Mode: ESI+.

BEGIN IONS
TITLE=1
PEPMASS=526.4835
89.0620 81
107.0877 70
184.8821 59
190.9042 120
191.1853 66
203.1078 61
224.2322 255
226.9538 68
235.9662 88
236.2368 999 C16H30N+
237.2377 242
249.1184 61
254.2486 301 C16H32NO+
255.0615 66
288.0647 72
315.2820 61
388.8589 61
443.0223 70
449.3076 68
455.2506 63
490.4555 330
491.0667 72
505.4956 63
508.4709 558 C32H62NO3+ loss of H2O
509.4738 285
510.4767 160
524.3274 104
524.8174 68
END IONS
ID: Ion formula C32H64NO4+; adduct and structure open. This scan alone may not settle the call. (p = 0.97). Retention 8.9 min.

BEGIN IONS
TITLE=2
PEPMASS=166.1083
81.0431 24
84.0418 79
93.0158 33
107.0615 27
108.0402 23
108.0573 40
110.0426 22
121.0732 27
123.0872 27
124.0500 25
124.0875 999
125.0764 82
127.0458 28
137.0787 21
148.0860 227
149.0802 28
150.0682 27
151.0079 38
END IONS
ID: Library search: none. No confident formula. Retention 8.9 min.

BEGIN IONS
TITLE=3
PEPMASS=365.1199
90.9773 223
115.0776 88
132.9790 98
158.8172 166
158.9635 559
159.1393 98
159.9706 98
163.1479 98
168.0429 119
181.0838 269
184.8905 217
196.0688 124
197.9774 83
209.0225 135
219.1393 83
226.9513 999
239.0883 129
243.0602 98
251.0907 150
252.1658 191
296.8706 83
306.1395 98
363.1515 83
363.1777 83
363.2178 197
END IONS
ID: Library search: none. No confident formula. Small ions: 163.1479 C12H19+, 159.1393 C9H19O2+. Retention 9.2 min.

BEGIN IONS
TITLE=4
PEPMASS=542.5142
80.9476 28
81.0696 29
135.9784 30
141.0969 36
206.8934 31
240.2682 67 C16H34N+
252.2688 237 C17H34N+
253.2611 62
256.9209 43
258.0288 30
266.1158 27
270.2813 237 C17H36NO+
271.2809 81
272.2559 180
288.2874 37
337.1076 41
338.1001 26
396.0321 33
446.9766 34
453.8918 31
495.4964 32
506.5041 49
507.4830 35
524.5034 939 C33H66NO3+ loss of H2O
525.5060 248
526.5104 61
527.5096 38
542.5157 999 C33H68NO4+ (precursor)
END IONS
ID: Ion C33H68NO4+, likely [M+H]+ of C33H67NO4; structure open. This scan alone may not settle the call. (p = 0.77). Retention 9.3 min.

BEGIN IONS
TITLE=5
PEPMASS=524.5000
88.0529 76
95.0848 93 C7H11+
124.0919 58
157.1299 64
186.0185 70
190.9050 114
195.9701 93
208.9041 58
216.9244 58
226.9502 68
252.8727 60
262.2415 68
264.2668 999 C18H34N+
265.2730 80
299.9280 60
320.8662 58
353.1966 76
355.9806 64
368.9721 87
381.4708 66
428.7494 74
431.9099 66
506.4846 450
507.4975 256
508.4910 93
509.4075 120
521.3044 60
522.5811 165
END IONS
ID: Ion C33H66NO3+, likely [M+H]+ of C33H65NO3; structure open. This scan alone may not settle the call. (p = 0.87). Retention 9.4 min.

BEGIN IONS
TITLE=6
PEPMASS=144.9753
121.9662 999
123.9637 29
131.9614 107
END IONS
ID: Reads as inorganic or metal-containing ion. (p = 0.80). Retention 9.4 min.

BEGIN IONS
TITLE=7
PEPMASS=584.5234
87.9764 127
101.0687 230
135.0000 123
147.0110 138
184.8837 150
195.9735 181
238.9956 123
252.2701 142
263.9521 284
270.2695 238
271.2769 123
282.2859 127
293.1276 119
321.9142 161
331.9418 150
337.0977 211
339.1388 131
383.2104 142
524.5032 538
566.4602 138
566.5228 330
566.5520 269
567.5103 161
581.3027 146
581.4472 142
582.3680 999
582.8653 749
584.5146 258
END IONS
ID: Best ion formula, uncertain: C35H70NO5+. This scan alone may not settle the call. Some main peaks are unassigned, so the spectrum may be mixed. Retention 9.7 min.

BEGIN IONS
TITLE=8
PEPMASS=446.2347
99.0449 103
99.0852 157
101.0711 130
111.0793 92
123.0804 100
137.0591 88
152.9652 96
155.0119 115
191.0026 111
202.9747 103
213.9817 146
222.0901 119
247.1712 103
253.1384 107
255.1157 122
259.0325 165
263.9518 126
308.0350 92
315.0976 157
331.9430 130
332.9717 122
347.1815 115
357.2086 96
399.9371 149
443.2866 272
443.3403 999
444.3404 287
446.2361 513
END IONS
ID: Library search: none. No confident formula. Small ions: 101.0711 C4H9N2O+, 99.0449 C5H7O2+. Retention 9.7 min.

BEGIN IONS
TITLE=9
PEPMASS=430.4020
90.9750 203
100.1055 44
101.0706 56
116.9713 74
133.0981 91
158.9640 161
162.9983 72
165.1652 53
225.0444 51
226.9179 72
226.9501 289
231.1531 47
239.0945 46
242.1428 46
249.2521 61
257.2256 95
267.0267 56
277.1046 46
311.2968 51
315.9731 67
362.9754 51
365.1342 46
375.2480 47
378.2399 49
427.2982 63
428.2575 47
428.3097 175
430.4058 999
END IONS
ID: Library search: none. No confident formula. Small ions: 165.1652 C12H21+, 101.0706 C4H9N2O+. Retention 9.8 min.

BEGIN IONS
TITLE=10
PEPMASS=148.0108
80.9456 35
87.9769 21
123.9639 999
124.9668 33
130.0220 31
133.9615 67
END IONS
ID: Reads as inorganic or metal-containing ion. (p = 0.80). Retention 9.9 min.

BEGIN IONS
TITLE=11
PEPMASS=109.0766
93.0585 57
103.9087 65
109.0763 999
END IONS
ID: Best ion formula, uncertain: C6H9N2+. This scan alone may not settle the call. Retention 9.9 min.

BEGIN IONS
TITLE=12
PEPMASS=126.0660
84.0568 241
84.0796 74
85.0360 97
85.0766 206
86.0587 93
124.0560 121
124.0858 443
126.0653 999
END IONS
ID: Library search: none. No confident formula. Retention 10.1 min.

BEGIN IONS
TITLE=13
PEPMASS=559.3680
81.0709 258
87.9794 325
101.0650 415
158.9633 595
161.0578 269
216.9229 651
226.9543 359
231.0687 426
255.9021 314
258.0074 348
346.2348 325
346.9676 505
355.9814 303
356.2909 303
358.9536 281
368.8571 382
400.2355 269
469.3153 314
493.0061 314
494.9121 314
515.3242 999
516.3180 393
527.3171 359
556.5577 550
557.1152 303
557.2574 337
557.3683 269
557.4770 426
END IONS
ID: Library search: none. No confident formula. Losses from the precursor: C8H13NO5 to 356.2909. Small ions: 81.0709 C6H9+. Retention 10.2 min.

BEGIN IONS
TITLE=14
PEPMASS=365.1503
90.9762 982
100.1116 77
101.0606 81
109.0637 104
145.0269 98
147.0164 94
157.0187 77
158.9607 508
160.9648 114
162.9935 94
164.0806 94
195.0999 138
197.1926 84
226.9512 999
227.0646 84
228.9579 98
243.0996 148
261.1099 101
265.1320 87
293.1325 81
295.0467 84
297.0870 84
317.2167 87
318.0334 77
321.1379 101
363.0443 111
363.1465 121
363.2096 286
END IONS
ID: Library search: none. No confident formula. Small ions: 101.0606 C5H9O2+, 100.1116 C6H14N+. Retention 10.2 min.

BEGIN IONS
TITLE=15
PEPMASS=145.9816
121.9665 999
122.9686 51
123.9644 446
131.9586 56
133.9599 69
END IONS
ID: Reads as inorganic or metal-containing ion. (p = 0.80). Retention 10.5 min.

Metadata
Source: Homo sapiens
Acquired on: impact
Preparation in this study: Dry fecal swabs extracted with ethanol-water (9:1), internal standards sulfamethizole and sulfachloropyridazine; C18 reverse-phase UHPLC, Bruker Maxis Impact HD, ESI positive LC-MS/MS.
Extract: ethanol-water (9:1)
Material: feces
Method: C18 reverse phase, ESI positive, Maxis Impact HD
Clinical group: healthy
Time: day 18
Data set: Malawi Legume Study
Tags: Stool, metabolomics
